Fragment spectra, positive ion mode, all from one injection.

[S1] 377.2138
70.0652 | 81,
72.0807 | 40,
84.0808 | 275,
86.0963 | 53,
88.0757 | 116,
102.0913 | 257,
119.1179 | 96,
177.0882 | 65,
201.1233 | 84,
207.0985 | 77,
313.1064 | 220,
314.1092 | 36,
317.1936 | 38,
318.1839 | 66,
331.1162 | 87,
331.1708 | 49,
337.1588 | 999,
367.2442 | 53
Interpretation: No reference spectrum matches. No confident formula. Fragments with one fitting formula: 119.1179 C5H15N2O+, 102.0913 C5H12NO+, 88.0757 C4H10NO+, 86.0963 C5H12N+, 84.0808 C5H10N+, 70.0652 C4H8N+. It comes off at 8.9 min.

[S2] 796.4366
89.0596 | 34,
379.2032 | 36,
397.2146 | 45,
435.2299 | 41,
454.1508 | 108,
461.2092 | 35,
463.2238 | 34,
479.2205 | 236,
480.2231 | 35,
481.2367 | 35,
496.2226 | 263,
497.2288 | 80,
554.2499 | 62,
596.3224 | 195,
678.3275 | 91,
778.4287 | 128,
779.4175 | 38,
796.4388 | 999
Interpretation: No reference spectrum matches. No confident formula. Precursor loses H2O to 778.4287. Fragments with one fitting formula: 89.0596 C4H9O2+. It comes off at 8.9 min.

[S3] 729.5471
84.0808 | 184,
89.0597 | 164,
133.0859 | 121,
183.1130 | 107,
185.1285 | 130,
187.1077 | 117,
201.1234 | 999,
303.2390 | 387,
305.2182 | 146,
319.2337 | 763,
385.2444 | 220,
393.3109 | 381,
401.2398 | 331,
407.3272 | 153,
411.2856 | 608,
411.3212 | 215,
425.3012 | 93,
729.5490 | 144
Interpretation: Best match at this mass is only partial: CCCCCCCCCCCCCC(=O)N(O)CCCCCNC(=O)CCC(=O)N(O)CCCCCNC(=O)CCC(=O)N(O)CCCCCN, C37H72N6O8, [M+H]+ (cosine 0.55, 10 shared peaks). No confident formula. Fragments with one fitting formula: 133.0859 C6H13O3+, 89.0597 C4H9O2+, 84.0808 C5H10N+. It comes off at 9.0 min.

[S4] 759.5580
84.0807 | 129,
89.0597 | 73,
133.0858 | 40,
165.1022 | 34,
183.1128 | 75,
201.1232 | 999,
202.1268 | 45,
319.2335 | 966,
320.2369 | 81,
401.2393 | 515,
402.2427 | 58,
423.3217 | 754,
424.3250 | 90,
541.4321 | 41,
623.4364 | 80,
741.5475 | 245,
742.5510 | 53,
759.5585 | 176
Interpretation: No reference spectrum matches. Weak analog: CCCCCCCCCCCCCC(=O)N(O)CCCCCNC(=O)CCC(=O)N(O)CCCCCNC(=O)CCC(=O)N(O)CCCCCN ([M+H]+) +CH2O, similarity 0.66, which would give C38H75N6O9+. No confident formula. Precursor loses H2O to 741.5475. Fragments with one fitting formula: 89.0597 C4H9O2+, 84.0807 C5H10N+. It comes off at 9.0 min.

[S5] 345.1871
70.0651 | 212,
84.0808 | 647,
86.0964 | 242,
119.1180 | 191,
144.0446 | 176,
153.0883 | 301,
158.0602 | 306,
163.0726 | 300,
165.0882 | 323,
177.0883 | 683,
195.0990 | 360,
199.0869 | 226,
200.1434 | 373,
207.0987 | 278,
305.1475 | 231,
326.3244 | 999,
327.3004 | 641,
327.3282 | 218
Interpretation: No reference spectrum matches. No confident formula. Fragments with one fitting formula: 119.1180 C5H15N2O+, 86.0964 C5H12N+, 84.0808 C5H10N+, 70.0651 C4H8N+. It comes off at 9.0 min.

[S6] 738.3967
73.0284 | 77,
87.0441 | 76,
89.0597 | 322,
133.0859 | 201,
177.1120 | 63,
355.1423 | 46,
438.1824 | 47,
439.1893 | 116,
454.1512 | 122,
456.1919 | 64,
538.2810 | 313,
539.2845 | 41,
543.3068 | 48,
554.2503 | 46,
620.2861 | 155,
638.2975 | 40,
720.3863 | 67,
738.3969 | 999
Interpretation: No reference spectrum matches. No confident formula. Precursor loses H2O to 720.3863. Fragments with one fitting formula: 133.0859 C6H13O3+, 89.0597 C4H9O2+, 87.0441 C4H7O2+, 73.0284 C3H5O2+. It comes off at 9.0 min.

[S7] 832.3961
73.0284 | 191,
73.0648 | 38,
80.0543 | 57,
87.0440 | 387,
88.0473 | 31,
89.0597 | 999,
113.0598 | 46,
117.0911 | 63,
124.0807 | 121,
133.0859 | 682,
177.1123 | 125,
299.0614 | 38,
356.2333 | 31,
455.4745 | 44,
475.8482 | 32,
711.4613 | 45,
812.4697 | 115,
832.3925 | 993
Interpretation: Assigned ions: 133.0859 C6H13O3+, 89.0597 C4H9O2+, 87.0440 C4H7O2+. Tentative composition C39H62NO18+. Confidence 0.57. It comes off at 9.0 min.

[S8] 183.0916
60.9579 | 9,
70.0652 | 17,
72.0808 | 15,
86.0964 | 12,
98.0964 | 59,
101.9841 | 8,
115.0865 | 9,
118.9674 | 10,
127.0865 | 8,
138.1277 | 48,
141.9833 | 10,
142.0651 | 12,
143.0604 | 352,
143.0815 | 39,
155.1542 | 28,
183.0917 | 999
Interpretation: Likely formula C12H10N2 ([M+H]+, ion C12H11N2+). Confidence 0.82. It comes off at 9.0 min.
Possible structures for C12H10N2 [M+H]+ (probability): 2-methyl-3-propa-1,2-dienylquinoxaline, C=C=Cc1nc2ccccc2nc1C 14%; not listed 86%

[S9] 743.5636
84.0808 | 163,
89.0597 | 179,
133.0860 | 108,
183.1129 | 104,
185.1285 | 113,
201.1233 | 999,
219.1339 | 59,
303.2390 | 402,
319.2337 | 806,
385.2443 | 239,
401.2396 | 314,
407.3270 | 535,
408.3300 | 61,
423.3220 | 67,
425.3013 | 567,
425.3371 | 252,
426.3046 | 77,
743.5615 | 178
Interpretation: Peaks explained: 425.3013 C23H41N2O5+, 407.3270 C24H43N2O3+, 401.2396 C18H33N4O6+, 319.2337 C14H31N4O4+, 303.2390 C14H31N4O3+, 201.1233 C9H17N2O3+. Tentatively CC(C)CCCCCCCCCCCC(=O)N(O)CCCCCNC(=O)CCC(=O)N(O)CCCCCNC(=O)CCC(=O)N(O)CCCCCN or a related isomer (C38H74N6O8, [M+H]+). Likely class: Fatty Acyls. Confidence 0.51. It comes off at 9.1 min.
Possible structures for C38H74N6O8 [M+H]+ (probability): CC(C)CCCCCCCCCCCC(=O)N(O)CCCCCNC(=O)CCC(=O)N(O)CCCCCNC(=O)CCC(=O)N(O)CCCCCN 36%; CCCCCCCCCCCCCCC(=O)N(O)CCCCCNC(=O)CCC(=O)N(O)CCCCCNC(=O)CCC(=O)N(O)CCCCCN (in silico) 4%; not listed 60%

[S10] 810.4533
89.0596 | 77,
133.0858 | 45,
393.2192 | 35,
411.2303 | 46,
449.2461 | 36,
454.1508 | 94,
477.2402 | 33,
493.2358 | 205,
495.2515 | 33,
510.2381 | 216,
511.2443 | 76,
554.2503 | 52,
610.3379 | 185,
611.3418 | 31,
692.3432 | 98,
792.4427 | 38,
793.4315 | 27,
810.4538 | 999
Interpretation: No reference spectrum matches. No confident formula. Precursor loses H2O to 792.4427. Fragments with one fitting formula: 89.0596 C4H9O2+. It comes off at 9.1 min.

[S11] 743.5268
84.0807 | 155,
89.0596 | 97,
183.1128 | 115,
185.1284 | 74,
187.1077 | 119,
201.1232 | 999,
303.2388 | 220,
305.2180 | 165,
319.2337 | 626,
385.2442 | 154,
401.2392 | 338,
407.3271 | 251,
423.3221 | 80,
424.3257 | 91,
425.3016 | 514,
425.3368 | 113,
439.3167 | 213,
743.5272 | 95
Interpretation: Likely formula C37H70N6O9 ([M+H]+, ion C37H71N6O9+). Likely class: Fatty Acyls. Confidence 0.82. It comes off at 9.1 min.

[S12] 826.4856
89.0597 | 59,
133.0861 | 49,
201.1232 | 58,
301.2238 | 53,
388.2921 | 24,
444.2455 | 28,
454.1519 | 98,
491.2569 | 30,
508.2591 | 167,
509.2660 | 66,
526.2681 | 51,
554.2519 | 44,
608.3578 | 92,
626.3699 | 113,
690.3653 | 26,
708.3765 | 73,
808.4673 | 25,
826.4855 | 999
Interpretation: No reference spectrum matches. No confident formula. Fragments with one fitting formula: 133.0861 C6H13O3+, 89.0597 C4H9O2+. It comes off at 9.2 min.

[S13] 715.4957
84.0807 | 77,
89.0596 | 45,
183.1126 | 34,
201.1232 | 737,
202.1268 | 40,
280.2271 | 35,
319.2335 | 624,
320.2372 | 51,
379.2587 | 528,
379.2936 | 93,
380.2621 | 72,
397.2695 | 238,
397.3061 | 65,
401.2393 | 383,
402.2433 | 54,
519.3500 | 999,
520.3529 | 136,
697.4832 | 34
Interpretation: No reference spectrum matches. No confident formula. Fragments with one fitting formula: 84.0807 C5H10N+. It comes off at 9.2 min.

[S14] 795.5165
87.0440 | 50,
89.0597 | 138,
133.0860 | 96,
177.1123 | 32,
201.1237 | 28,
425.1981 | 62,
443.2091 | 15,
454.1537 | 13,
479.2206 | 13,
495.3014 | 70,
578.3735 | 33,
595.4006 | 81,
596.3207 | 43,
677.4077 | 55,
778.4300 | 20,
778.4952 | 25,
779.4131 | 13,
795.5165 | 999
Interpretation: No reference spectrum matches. No confident formula. Fragments with one fitting formula: 133.0860 C6H13O3+, 89.0597 C4H9O2+, 87.0440 C4H7O2+. It comes off at 9.2 min.

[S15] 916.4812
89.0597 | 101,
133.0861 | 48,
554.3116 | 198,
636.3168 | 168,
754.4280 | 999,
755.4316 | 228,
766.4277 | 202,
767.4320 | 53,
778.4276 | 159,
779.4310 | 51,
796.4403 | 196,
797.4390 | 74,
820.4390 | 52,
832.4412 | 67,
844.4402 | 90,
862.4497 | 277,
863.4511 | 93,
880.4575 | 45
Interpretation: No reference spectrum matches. No confident formula. Precursor loses 3 H2O to 862.4497, C6H10O5 to 754.4280. Fragments with one fitting formula: 89.0597 C4H9O2+. It comes off at 9.2 min.

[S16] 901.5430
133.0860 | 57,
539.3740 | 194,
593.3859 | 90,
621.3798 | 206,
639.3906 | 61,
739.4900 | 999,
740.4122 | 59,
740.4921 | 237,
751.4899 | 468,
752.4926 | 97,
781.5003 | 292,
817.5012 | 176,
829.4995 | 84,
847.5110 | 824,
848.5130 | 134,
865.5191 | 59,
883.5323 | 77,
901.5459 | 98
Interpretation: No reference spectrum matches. No confident formula. Precursor loses 3 H2O to 847.5110, C6H10O5 to 739.4900. Fragments with one fitting formula: 133.0860 C6H13O3+. It comes off at 9.3 min.

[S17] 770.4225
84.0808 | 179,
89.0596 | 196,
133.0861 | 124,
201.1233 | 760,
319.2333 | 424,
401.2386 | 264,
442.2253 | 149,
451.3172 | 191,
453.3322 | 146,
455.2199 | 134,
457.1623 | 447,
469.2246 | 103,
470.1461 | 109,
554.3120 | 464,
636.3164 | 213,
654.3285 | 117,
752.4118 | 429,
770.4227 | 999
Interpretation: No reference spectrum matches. No confident formula. Precursor loses H2O to 752.4118. Fragments with one fitting formula: 133.0861 C6H13O3+, 89.0596 C4H9O2+, 84.0808 C5H10N+. It comes off at 9.3 min.

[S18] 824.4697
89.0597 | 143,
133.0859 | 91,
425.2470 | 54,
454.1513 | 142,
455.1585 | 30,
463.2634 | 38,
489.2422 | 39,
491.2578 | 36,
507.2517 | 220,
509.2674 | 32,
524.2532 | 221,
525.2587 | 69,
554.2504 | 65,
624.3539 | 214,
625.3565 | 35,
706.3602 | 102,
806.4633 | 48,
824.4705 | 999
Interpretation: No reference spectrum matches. No confident formula. Fragments with one fitting formula: 133.0859 C6H13O3+, 89.0597 C4H9O2+. It comes off at 9.3 min.

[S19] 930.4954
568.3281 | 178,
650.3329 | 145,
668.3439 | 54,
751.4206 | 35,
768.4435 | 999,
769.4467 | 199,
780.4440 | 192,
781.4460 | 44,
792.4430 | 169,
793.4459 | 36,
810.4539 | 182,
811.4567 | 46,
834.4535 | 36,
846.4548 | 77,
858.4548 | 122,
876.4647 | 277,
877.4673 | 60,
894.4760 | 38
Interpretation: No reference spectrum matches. No confident formula. Precursor loses 3 H2O to 876.4647, C6H10O5 to 768.4435. It comes off at 9.4 min.

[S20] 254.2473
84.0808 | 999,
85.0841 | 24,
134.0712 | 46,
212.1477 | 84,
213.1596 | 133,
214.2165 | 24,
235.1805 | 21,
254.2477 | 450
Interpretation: Tentative composition C16H32NO+. Confidence 0.80. It comes off at 9.4 min.

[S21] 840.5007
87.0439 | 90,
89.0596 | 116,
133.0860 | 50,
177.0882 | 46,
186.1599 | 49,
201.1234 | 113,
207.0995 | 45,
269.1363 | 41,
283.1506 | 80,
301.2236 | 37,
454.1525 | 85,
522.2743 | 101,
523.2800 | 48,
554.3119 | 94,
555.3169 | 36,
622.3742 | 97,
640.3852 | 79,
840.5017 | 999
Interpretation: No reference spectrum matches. No confident formula. Fragments with one fitting formula: 133.0860 C6H13O3+, 89.0596 C4H9O2+, 87.0439 C4H7O2+. It comes off at 9.4 min.

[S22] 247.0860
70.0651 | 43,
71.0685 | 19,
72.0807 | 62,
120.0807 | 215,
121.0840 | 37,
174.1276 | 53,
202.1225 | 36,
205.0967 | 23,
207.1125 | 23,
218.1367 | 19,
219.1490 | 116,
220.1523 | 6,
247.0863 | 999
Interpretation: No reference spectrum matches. No confident formula. Fragments with one fitting formula: 120.0807 C8H10N+, 72.0807 C4H10N+, 70.0651 C4H8N+. It comes off at 9.4 min.

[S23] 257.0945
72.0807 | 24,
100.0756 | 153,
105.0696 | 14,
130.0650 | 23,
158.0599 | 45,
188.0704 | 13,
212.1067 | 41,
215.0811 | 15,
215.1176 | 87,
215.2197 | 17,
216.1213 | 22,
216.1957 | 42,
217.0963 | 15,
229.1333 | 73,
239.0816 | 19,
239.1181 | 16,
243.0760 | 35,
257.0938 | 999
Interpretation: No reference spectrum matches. No confident formula. Fragments with one fitting formula: 105.0696 C8H9+, 72.0807 C4H10N+. It comes off at 9.5 min.

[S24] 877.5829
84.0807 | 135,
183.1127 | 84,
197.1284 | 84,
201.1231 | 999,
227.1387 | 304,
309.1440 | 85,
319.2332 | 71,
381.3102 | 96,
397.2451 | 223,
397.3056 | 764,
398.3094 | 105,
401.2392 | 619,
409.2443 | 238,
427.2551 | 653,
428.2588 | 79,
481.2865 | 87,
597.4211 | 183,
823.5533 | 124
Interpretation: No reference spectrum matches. No confident formula. Precursor loses 3 H2O to 823.5533. Fragments with one fitting formula: 84.0807 C5H10N+. It comes off at 9.5 min.

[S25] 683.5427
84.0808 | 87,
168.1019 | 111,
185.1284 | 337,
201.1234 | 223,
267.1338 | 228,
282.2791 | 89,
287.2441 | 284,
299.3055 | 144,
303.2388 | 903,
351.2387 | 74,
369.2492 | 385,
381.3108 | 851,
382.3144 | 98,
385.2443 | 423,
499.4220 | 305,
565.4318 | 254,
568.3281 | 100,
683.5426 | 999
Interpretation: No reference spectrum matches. No confident formula. Fragments with one fitting formula: 84.0808 C5H10N+. It comes off at 9.6 min.

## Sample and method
Species: Micromonospora chokoriensis
MS platform: Q Exactive
Preparation in this study: Bligh and Dyer liquid-liquid extraction of agar-grown cultures; dried lower layer reconstituted in methanol; LC-MS/MS on Q Exactive.
Sample: method: Q Exactive; medium: A1 agar; extract: Bligh and Dyer extraction, lower layer, methanol reconstituted
Title: Micromonospora DesFerrioxamines
Tags: Micromonospora, Desferrioxamine, Ferrioxamine
